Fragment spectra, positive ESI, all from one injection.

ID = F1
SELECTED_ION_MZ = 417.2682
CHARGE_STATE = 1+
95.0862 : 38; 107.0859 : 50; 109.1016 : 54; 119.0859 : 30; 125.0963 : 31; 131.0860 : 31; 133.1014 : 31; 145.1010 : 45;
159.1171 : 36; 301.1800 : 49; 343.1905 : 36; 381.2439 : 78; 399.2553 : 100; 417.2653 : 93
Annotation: By mass alone: 159.1171 C12H15+, 145.1010 C11H13+, 133.1014 C10H13+, 131.0860 C10H11+, 125.0963 C8H13O+, 119.0859 C9H11+, 109.1016 C8H13+, 107.0859 C8H11+, 95.0862 C7H11+. Formula: undetermined. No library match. Retention time: 282 s.

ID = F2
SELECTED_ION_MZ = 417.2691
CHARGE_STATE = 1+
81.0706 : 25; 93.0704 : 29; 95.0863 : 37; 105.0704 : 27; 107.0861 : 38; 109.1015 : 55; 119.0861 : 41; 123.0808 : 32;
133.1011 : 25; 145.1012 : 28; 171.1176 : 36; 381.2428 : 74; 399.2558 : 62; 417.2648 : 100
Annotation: By mass alone: 171.1176 C13H15+, 145.1012 C11H13+, 133.1011 C10H13+, 123.0808 C8H11O+, 119.0861 C9H11+, 109.1015 C8H13+, 107.0861 C8H11+, 105.0704 C8H9+, 95.0863 C7H11+, 93.0704 C7H9+, 81.0706 C6H9+. Formula: undetermined. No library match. Retention time: 276 s.

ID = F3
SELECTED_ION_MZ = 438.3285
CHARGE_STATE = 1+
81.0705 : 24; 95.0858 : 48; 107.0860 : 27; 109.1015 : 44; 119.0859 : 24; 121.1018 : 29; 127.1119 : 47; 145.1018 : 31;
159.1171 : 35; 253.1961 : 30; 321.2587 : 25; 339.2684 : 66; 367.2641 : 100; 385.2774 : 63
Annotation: By mass alone: 159.1171 C12H15+, 145.1018 C11H13+, 119.0859 C9H11+, 109.1015 C8H13+, 107.0860 C8H11+, 95.0858 C7H11+, 81.0705 C6H9+. Formula: undetermined. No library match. Retention time: 276 s.

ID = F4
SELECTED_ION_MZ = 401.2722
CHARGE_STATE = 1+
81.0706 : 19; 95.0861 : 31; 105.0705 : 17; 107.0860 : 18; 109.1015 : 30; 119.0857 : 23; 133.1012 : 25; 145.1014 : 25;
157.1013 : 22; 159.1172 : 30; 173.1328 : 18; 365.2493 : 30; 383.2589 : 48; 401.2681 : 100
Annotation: By mass alone: 173.1328 C13H17+, 159.1172 C12H15+, 157.1013 C12H13+, 145.1014 C11H13+, 133.1012 C10H13+, 119.0857 C9H11+, 109.1015 C8H13+, 107.0860 C8H11+, 105.0705 C8H9+, 95.0861 C7H11+, 81.0706 C6H9+. Formula: undetermined. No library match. Retention time: 301 s.

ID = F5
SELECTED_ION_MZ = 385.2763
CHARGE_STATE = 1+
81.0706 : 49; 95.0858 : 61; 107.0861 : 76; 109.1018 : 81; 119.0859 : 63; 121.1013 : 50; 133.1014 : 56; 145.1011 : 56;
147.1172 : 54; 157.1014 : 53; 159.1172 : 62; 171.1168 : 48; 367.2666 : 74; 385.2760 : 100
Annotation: Tentative composition C25H37O3+. Retention time: 289 s.
Fragment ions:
- 385.2760 C25H37O3+ precursor
- 171.1168 C13H15+
- 159.1172 C12H15+
- 157.1014 C12H13+
- 147.1172 C11H15+
- 145.1011 C11H13+
- 133.1014 C10H13+
- 119.0859 C9H11+
- 109.1018 C8H13+
- 107.0861 C8H11+
- 95.0858 C7H11+
- 81.0706 C6H9+

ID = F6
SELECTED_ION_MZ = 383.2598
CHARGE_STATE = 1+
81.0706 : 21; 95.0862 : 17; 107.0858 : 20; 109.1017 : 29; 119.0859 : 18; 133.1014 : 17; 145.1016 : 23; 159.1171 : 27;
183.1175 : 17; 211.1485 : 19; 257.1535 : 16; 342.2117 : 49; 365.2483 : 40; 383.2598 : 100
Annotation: Tentative composition C25H35O3+. Retention time: 321 s.
Fragment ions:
- 383.2598 C25H35O3+ precursor
- 365.2483 C25H33O2+ (loss of H2O)
- 257.1535 C17H21O2+
- 211.1485 C16H19+
- 183.1175 C14H15+
- 159.1171 C12H15+
- 145.1016 C11H13+
- 133.1014 C10H13+
- 119.0859 C9H11+
- 109.1017 C8H13+
- 107.0858 C8H11+
- 95.0862 C7H11+
- 81.0706 C6H9+

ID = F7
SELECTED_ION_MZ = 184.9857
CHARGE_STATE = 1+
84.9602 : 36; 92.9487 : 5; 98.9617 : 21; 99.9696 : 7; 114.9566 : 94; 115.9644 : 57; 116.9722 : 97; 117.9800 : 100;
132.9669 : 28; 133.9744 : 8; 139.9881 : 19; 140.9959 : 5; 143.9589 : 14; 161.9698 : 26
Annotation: Reads as inorganic or metal-containing ion. Retention time: 335 s.

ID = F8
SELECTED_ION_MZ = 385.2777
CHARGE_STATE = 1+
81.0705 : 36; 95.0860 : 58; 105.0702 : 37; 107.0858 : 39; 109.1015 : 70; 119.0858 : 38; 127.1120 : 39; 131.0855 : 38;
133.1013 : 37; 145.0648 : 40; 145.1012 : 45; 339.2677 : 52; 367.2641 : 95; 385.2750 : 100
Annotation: By mass alone: 145.1012 C11H13+, 133.1013 C10H13+, 131.0855 C10H11+, 127.1120 C8H15O+, 119.0858 C9H11+, 109.1015 C8H13+, 107.0858 C8H11+, 105.0702 C8H9+, 95.0860 C7H11+, 81.0705 C6H9+. Formula: undetermined. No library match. Retention time: 298 s.

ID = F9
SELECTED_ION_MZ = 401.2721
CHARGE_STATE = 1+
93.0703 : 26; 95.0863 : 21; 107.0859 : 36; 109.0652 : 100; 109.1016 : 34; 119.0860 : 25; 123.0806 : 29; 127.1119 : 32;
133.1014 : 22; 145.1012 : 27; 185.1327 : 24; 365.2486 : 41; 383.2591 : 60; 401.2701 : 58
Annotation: By mass alone: 145.1012 C11H13+, 133.1014 C10H13+, 119.0860 C9H11+, 109.1016 C8H13+, 109.0652 C7H9O+, 107.0859 C8H11+, 95.0863 C7H11+, 93.0703 C7H9+. Formula: undetermined. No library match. Retention time: 282 s.

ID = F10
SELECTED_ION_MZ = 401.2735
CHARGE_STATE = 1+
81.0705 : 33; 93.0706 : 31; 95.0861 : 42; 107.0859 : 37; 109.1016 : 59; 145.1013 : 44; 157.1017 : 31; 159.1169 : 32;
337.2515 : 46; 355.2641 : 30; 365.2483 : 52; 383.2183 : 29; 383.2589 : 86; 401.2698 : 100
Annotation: By mass alone: 159.1169 C12H15+, 157.1017 C12H13+, 145.1013 C11H13+, 109.1016 C8H13+, 107.0859 C8H11+, 95.0861 C7H11+, 93.0706 C7H9+, 81.0705 C6H9+. Formula: undetermined. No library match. Retention time: 276 s.

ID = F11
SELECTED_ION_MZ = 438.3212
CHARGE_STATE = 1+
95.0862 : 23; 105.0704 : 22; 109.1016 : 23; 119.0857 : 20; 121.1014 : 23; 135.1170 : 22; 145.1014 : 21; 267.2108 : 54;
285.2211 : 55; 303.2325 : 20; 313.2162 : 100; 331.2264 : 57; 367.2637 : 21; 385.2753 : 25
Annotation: By mass alone: 145.1014 C11H13+, 135.1170 C10H15+, 119.0857 C9H11+, 109.1016 C8H13+, 105.0704 C8H9+, 95.0862 C7H11+. Tentative formulas, best first: C25H44NO5+ 0.27. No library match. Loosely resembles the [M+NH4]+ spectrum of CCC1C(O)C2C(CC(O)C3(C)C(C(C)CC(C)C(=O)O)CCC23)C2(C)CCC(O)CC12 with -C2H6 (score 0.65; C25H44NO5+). Retention time: 329 s.

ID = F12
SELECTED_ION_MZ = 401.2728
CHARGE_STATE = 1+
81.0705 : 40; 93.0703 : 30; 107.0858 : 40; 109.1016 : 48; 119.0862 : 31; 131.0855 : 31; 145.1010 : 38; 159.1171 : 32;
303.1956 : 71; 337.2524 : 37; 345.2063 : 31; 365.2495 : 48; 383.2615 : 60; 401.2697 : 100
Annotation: By mass alone: 159.1171 C12H15+, 145.1010 C11H13+, 131.0855 C10H11+, 119.0862 C9H11+, 109.1016 C8H13+, 107.0858 C8H11+, 93.0703 C7H9+, 81.0705 C6H9+. Formula: undetermined. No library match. Retention time: 288 s.

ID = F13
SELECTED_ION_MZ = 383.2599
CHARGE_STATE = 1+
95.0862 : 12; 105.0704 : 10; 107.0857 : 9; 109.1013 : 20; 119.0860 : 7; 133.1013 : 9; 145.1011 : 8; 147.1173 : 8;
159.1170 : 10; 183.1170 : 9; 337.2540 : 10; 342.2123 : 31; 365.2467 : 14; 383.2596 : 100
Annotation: Tentative composition C25H35O3+. This ion alone may not settle the call. Retention time: 329 s.
Fragment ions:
- 383.2596 C25H35O3+ precursor
- 365.2467 C25H33O2+ (loss of H2O)
- 337.2540 C24H33O+ (loss of CH2O2)
- 183.1170 C14H15+
- 159.1170 C12H15+
- 147.1173 C11H15+
- 145.1011 C11H13+
- 133.1013 C10H13+
- 119.0860 C9H11+
- 109.1013 C8H13+
- 107.0857 C8H11+
- 105.0704 C8H9+
- 95.0862 C7H11+

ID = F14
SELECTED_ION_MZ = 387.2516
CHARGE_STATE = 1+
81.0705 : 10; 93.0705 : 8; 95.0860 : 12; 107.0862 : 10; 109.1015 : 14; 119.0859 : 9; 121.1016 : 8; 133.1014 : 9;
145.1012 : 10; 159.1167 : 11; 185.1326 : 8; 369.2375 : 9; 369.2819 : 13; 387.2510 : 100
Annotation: By mass alone: 159.1167 C12H15+, 145.1012 C11H13+, 133.1014 C10H13+, 119.0859 C9H11+, 109.1015 C8H13+, 107.0862 C8H11+, 95.0860 C7H11+, 93.0705 C7H9+, 81.0705 C6H9+. Formula: undetermined. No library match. Retention time: 327 s.

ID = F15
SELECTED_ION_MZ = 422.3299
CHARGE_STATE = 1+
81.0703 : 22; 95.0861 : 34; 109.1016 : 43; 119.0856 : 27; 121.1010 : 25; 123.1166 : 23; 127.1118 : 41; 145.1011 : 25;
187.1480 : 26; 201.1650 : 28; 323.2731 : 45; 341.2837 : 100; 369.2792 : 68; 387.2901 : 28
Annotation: By mass alone: 145.1011 C11H13+, 123.1166 C9H15+, 119.0856 C9H11+, 109.1016 C8H13+, 95.0861 C7H11+, 81.0703 C6H9+. Formula: undetermined. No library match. Retention time: 345 s.

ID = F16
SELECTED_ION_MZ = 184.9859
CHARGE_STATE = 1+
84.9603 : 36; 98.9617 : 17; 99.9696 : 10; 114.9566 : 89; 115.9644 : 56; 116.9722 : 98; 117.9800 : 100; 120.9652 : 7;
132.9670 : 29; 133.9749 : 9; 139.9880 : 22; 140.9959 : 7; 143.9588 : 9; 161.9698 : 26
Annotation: Reads as inorganic or metal-containing ion. Retention time: 346 s.

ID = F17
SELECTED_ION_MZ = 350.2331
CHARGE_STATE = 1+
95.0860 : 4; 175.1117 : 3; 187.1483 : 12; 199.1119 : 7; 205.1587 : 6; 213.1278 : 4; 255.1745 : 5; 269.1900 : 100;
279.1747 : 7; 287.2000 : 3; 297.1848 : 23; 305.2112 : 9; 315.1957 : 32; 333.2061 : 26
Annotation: Tentatively Marrubiin, CC1CC2OC(=O)C3(C)CCCC(C)(C23)C1(O)CCc1ccoc1 (C20H28O4, [M+NH4]+). Retention time: 300 s.
Candidates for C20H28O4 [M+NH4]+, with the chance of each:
- Marrubiin, CC1CC2OC(=O)C3(C)CCCC(C)(C23)C1(O)CCc1ccoc1: 0.69
- CC1CC(O)C2(C)C(C(=O)O)=CCCC2C1(C)CCc1ccoc1: 0.12
- CC1=C(C=O)CC2C1(C)CCC(C)C2(C)CCC1=CC(=O)OC1O: 0.04
- not listed: 0.15
Fragment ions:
- 333.2061 C20H29O4+ (loss of NH3)
- 315.1957 C20H27O3+ (loss of H2O + NH3)
- 305.2112 C19H29O3+ (loss of CH3NO)
- 297.1848 C20H25O2+ (loss of 2 H2O + NH3)
- 279.1747 C20H23O+ (loss of H9NO3)
- 269.1900 C19H25O+ (loss of CH7NO3)
- 255.1745 C18H23O+ (loss of C2H9NO3)
- 205.1587 C14H21O+
- 187.1483 C14H19+

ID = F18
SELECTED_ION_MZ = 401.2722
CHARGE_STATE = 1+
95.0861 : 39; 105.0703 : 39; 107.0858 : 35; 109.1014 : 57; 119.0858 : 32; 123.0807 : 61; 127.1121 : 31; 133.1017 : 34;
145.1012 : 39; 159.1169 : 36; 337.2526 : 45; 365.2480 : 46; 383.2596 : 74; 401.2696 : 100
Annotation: By mass alone: 159.1169 C12H15+, 145.1012 C11H13+, 133.1017 C10H13+, 127.1121 C8H15O+, 123.0807 C8H11O+, 119.0858 C9H11+, 109.1014 C8H13+, 107.0858 C8H11+, 105.0703 C8H9+, 95.0861 C7H11+. Formula: undetermined. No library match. Retention time: 294 s.

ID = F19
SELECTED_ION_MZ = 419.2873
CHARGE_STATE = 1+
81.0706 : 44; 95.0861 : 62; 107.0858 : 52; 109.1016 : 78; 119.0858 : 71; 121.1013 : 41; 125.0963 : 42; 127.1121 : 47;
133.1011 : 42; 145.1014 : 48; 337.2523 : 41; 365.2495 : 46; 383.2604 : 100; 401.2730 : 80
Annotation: By mass alone: 145.1014 C11H13+, 133.1011 C10H13+, 127.1121 C8H15O+, 125.0963 C8H13O+, 119.0858 C9H11+, 109.1016 C8H13+, 107.0858 C8H11+, 95.0861 C7H11+, 81.0706 C6H9+. Formula: undetermined. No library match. Retention time: 276 s.

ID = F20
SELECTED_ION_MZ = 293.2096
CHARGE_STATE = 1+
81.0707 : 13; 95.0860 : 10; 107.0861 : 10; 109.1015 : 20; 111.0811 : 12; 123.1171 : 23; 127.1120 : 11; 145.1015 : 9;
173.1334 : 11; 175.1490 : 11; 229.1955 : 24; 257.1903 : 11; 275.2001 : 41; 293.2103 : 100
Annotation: Tentative composition C18H29O3+. This scan alone may not settle the call. Retention time: 338 s.
Fragment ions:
- 293.2103 C18H29O3+ precursor
- 275.2001 C18H27O2+ (loss of H2O)
- 257.1903 C18H25O+ (loss of 2 H2O)
- 229.1955 C17H25+ (loss of CH2O2 + H2O)
- 175.1490 C13H19+
- 173.1334 C13H17+
- 145.1015 C11H13+
- 127.1120 C8H15O+
- 123.1171 C9H15+
- 111.0811 C7H11O+
- 109.1015 C8H13+
- 107.0861 C8H11+
- 95.0860 C7H11+
- 81.0707 C6H9+

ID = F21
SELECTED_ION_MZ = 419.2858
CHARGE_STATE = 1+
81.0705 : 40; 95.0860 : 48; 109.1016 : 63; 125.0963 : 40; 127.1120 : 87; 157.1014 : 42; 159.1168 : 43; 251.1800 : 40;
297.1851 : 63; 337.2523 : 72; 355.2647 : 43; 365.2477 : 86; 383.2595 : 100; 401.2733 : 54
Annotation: By mass alone: 159.1168 C12H15+, 157.1014 C12H13+, 127.1120 C8H15O+, 125.0963 C8H13O+, 109.1016 C8H13+, 95.0860 C7H11+, 81.0705 C6H9+. Formula: undetermined. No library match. Retention time: 277 s.

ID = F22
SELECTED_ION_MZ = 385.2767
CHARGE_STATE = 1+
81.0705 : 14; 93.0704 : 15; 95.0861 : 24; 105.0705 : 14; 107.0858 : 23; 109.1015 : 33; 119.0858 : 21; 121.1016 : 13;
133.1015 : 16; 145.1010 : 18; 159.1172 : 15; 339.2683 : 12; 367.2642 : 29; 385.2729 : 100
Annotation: By mass alone: 159.1172 C12H15+, 145.1010 C11H13+, 133.1015 C10H13+, 119.0858 C9H11+, 109.1015 C8H13+, 107.0858 C8H11+, 105.0705 C8H9+, 95.0861 C7H11+, 93.0704 C7H9+, 81.0705 C6H9+. Formula: undetermined. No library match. Retention time: 339 s.

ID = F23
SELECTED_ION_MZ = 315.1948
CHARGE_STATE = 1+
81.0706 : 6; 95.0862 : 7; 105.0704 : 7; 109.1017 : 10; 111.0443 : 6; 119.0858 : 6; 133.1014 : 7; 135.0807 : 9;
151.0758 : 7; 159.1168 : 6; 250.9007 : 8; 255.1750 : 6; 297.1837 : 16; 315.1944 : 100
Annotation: Ion formula C20H27O3+; adduct and structure open. Retention time: 285 s.
Candidates, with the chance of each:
- CC1=C(C=O)CC2C1(C)CCC(C)C2(C)CCC1=CC(=O)OC1O as [M+H-H2O]+: 0.06
- CC1=CC(=O)CC2C1(C)CCC(C)C2(C)CCC1=CC(=O)OC1O as [M+H-H2O]+: 0.05
- 4-Oxoretinoic acid, CC(C=CC1=C(C)C(=O)CCC1(C)C)=CC=CC(C)=CC(=O)O as [M+H]+: 0.04
- not listed: 0.85
Fragment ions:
- 315.1944 C20H27O3+ precursor
- 255.1750 C18H23O+ (loss of C2H4O2)
- 159.1168 C12H15+
- 151.0758 C9H11O2+
- 135.0807 C9H11O+
- 133.1014 C10H13+
- 119.0858 C9H11+
- 111.0443 C6H7O2+
- 109.1017 C8H13+
- 105.0704 C8H9+
- 95.0862 C7H11+
- 81.0706 C6H9+

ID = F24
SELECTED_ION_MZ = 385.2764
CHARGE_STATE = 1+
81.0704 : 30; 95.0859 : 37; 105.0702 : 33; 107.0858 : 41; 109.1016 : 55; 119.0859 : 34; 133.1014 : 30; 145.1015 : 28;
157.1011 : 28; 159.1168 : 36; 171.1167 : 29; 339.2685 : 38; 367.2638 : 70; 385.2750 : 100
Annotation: Tentative composition C25H37O3+. Retention time: 309 s.
Fragment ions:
- 385.2750 C25H37O3+ precursor
- 367.2638 C25H35O2+ (loss of H2O)
- 339.2685 C24H35O+ (loss of CH2O2)
- 171.1167 C13H15+
- 159.1168 C12H15+
- 157.1011 C12H13+
- 145.1015 C11H13+
- 133.1014 C10H13+
- 119.0859 C9H11+
- 109.1016 C8H13+
- 107.0858 C8H11+
- 105.0702 C8H9+
- 95.0859 C7H11+
- 81.0704 C6H9+

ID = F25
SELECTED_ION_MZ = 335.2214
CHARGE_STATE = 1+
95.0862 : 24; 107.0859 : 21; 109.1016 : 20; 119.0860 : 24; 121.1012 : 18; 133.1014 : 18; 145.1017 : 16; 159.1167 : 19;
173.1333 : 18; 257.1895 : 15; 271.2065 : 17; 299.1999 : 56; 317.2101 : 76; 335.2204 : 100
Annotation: Losses from the precursor: 2 H2O to 299.1999, CH2O2 + H2O to 271.2065. By mass alone: 173.1333 C13H17+, 159.1167 C12H15+, 145.1017 C11H13+, 133.1014 C10H13+, 119.0860 C9H11+, 109.1016 C8H13+, 107.0859 C8H11+, 95.0862 C7H11+. Formula: undetermined. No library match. Retention time: 284 s.

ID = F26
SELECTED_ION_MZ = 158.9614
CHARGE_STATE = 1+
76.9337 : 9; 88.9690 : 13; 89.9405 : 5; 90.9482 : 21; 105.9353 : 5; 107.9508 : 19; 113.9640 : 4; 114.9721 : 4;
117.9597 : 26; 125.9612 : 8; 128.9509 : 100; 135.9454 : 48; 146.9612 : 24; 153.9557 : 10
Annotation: Reads as inorganic or metal-containing ion. Retention time: 280 s.

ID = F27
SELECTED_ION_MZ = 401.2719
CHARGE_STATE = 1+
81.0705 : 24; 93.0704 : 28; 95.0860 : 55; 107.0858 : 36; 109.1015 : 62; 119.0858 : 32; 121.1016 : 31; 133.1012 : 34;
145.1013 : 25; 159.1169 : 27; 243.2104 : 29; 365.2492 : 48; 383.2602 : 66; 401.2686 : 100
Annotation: By mass alone: 159.1169 C12H15+, 145.1013 C11H13+, 133.1012 C10H13+, 119.0858 C9H11+, 109.1015 C8H13+, 107.0858 C8H11+, 95.0860 C7H11+, 93.0704 C7H9+, 81.0705 C6H9+. Formula: undetermined. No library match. Retention time: 306 s.

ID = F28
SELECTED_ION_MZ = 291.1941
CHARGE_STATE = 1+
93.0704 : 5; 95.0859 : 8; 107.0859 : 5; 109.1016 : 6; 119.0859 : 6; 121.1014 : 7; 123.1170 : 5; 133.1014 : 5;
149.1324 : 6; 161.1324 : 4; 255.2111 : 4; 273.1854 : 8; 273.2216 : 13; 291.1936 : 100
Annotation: By mass alone: 161.1324 C12H17+, 149.1324 C11H17+, 133.1014 C10H13+, 123.1170 C9H15+, 119.0859 C9H11+, 109.1016 C8H13+, 107.0859 C8H11+, 95.0859 C7H11+, 93.0704 C7H9+. Formula: undetermined. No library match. Retention time: 350 s.

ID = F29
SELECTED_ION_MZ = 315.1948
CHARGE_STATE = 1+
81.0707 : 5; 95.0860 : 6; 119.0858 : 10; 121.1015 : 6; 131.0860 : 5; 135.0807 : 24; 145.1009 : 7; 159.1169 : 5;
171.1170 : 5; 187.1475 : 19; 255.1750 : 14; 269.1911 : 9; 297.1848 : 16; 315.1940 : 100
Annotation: Losses from the precursor: H2O to 297.1848, CH2O2 to 269.1911, C2H4O2 to 255.1750. By mass alone: 171.1170 C13H15+, 159.1169 C12H15+, 145.1009 C11H13+, 135.0807 C9H11O+, 131.0860 C10H11+, 119.0858 C9H11+, 95.0860 C7H11+, 81.0707 C6H9+. Formula: undetermined. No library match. Retention time: 297 s.

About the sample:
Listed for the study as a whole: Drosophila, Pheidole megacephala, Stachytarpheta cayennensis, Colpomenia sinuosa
Instrument: Q Exactive
Extract: methanol-water (7:3)
Method: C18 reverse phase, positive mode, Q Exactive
Latitude and longitude as deposited: 21.62 N, 158.01 W
Data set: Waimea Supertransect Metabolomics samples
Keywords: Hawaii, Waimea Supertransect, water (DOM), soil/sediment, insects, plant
